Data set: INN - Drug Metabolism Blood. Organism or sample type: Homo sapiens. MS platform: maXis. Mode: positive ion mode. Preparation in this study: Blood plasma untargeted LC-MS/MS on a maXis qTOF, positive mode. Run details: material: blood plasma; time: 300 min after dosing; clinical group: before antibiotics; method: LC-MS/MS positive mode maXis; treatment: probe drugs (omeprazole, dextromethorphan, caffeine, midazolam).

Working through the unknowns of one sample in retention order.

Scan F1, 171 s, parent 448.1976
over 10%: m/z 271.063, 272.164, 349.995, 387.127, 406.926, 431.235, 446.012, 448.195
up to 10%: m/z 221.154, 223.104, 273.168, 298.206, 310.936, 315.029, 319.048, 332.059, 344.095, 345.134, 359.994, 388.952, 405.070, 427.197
Mass differences fit C6H8O6 to 272.164.

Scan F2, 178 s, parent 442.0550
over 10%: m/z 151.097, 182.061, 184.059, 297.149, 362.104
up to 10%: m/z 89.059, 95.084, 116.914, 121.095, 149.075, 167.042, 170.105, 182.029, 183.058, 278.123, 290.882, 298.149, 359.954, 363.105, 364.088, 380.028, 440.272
Low-mass fragments fit 121.095 C4H13N2O2+, 89.059 C4H9O2+.

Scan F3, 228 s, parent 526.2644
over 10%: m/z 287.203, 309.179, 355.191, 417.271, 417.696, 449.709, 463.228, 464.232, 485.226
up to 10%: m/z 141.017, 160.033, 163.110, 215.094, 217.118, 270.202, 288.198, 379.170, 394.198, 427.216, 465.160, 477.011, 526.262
Ion formula probably C26H40NO10+. This ion alone may not settle the call. Confidence 0.78.

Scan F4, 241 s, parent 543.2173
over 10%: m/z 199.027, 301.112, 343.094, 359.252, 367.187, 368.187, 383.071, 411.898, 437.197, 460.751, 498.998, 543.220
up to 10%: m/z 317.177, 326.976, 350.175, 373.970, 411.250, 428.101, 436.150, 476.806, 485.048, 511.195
Mass differences fit C6H8O6 to 367.187. C27H36NaO10+; most likely C27H36O10 as [M+Na]+. No structure assigned. A better scan would help confirm this. Confidence 0.84.
